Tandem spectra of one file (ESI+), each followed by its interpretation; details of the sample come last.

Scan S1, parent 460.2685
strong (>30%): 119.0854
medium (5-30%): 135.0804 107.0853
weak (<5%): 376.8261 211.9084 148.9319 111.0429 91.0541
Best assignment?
Tentative formulas, best first: C26H38NO6+ 0.23. tR 818 s.

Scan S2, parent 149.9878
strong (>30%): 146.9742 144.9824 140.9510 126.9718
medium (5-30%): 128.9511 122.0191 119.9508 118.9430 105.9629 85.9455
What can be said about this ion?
Reads as inorganic or metal-containing ion. Confidence 0.80. tR 1024 s.

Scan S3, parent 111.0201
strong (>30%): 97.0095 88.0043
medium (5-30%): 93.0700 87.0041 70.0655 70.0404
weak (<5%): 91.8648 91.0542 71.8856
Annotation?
Unassigned. tR 819 s.

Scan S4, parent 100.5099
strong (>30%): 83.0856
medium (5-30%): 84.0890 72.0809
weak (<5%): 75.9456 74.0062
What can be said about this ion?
Unknown. tR 736 s.

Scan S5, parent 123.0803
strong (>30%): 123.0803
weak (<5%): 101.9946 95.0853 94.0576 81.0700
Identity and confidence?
C8H11O+; most likely C8H10O as [M+H]+. No structure assigned. Confidence 0.78. tR 877 s.
Peak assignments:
  m/z 81.0700 C6H9+ loss of C2H2O
  m/z 95.0853 C7H11+ loss of CO
  m/z 123.0803 C8H11O+ (precursor)

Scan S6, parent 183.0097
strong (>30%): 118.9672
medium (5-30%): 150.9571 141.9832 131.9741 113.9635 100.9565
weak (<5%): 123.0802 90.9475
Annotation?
Reads as inorganic or metal-containing ion. Confidence 0.80. tR 720 s.

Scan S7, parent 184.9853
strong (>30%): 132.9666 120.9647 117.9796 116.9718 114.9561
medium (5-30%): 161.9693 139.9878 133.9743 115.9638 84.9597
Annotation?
Reads as inorganic or metal-containing ion. Confidence 0.80. tR 1017 s.

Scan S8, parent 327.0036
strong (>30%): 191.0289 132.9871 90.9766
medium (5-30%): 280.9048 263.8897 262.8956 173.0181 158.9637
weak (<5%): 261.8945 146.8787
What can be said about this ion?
Reads as inorganic or metal-containing ion. Confidence 0.65. tR 1013 s.

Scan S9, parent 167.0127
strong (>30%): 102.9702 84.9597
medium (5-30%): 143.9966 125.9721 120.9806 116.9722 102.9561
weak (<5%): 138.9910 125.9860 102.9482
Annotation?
Reads as inorganic or metal-containing ion. Confidence 0.80. tR 747 s.

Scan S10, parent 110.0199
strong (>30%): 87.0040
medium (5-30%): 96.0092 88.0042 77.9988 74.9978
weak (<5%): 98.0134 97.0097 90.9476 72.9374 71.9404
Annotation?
Reads as magnesium adduct ion (MgC2H4N3O+). Confidence 0.92. tR 723 s.

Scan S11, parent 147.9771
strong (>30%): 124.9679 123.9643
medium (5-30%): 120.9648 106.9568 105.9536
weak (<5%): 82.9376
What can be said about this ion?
Reads as inorganic or metal-containing ion. Confidence 0.80. tR 1013 s.

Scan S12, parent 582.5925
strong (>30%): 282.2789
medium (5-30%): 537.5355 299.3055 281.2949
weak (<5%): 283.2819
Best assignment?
Ion formula probably C36H76N3O2+. Confidence 0.51. tR 824 s.
Ranked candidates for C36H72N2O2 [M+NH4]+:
  N-[2-(hexadecanoylamino)ethyl]octadecanamide, CCCCCCCCCCCCCCCCCC(=O)NCCNC(=O)CCCCCCCCCCCCCCC: 0.43
  something else: 0.57
Peak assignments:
  m/z 281.2949 C18H37N2+
  m/z 282.2789 C18H36NO+
  m/z 299.3055 C18H39N2O+
  m/z 537.5355 C34H69N2O2+ loss of C2H7N

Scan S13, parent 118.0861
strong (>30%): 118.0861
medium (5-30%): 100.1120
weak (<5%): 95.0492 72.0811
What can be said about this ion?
The ion is C5H12NO2+. tR 826 s.

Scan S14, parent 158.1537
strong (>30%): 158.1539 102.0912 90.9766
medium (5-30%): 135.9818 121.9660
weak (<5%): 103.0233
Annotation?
C9H20NO+; most likely C9H19NO as [M+H]+. No structure assigned. tR 906 s.

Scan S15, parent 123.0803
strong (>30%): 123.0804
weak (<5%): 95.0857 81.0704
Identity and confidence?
C8H11O+; most likely C8H10O as [M+H]+. No structure assigned. Confidence 0.88. tR 956 s.
Ranked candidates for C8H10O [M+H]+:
  2,6-Xylenol, Cc1cccc(C)c1O: 0.17
  2,3-dimethylphenol, Cc1cccc(O)c1C: 0.08
  3,4-Xylenol, Cc1ccc(O)cc1C: 0.06
  2-Phenylethanol, OCCc1ccccc1: 0.05
  2,4-dimethylphenol, Cc1ccc(O)c(C)c1: 0.05
  something else: 0.59
Peak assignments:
  m/z 81.0704 C6H9+ loss of C2H2O
  m/z 95.0857 C7H11+ loss of CO
  m/z 123.0804 C8H11O+ (precursor)

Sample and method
Instrument: Q Exactive
Run details: method: Q Exactive, Scherzo column; run type: blank
Project: Fungal symbiont annotation validation
Repository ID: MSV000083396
